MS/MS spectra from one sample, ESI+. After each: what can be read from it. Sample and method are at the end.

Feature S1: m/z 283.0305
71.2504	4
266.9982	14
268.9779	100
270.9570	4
Likely inorganic or metal-containing ion. (p = 0.80). Eluted at 5.3 min.

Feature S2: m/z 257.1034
140.0685	13
186.1026	62	C11H12N3+ (C2HNO2 lost)
214.0975	35	C12H12N3O+ (HNCO lost)
232.1152	4
257.1034	100	precursor
[M+H]+ of C13H12N4O2, probably Lumiflavin, Cc1cc2nc3c(O)nc(=O)nc-3n(C)c2cc1C. Likely class: Pteridines and derivatives. (p = 0.81). Eluted at 5.2 min.
Possible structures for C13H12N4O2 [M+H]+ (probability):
0.81 Lumiflavin, Cc1cc2nc3c(O)nc(=O)nc-3n(C)c2cc1C
0.19 none of these

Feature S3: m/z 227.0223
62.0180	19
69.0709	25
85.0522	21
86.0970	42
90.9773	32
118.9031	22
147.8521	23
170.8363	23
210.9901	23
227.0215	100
Likely inorganic or metal-containing ion. A better scan would help confirm this. (p = 0.78). Eluted at 5.0 min.

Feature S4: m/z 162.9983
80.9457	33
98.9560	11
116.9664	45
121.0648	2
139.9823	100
Likely inorganic or metal-containing ion. (p = 0.80). Eluted at 5.4 min.

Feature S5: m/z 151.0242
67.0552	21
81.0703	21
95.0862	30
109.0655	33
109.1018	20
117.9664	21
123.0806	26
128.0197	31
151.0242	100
Ion formula probably C4H7O6+. May be an in-source fragment. Some main peaks are unassigned, so the spectrum may be mixed. Eluted at 5.4 min.

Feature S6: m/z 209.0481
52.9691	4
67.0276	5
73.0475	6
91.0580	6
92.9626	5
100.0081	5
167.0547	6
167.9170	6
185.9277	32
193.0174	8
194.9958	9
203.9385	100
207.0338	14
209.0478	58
Likely inorganic or metal-containing ion. A better scan would help confirm this. (p = 0.78). Eluted at 5.1 min.

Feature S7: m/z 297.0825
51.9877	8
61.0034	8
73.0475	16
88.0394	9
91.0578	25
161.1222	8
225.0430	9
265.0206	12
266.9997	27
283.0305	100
Likely iron adduct ion: FeC10H25O4S+. (p = 0.68). Eluted at 5.2 min.

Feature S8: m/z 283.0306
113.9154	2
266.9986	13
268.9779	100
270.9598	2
Likely inorganic or metal-containing ion. (p = 0.80). Eluted at 5.4 min.

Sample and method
Sample origin: Desmonostoc sp. PCC 7906
Instrument: Q Exactive HF
Sample metadata: extract: methanol-water (4:1); method: C18 reverse phase, positive ESI, Q Exactive HF; material: cell pellet
Data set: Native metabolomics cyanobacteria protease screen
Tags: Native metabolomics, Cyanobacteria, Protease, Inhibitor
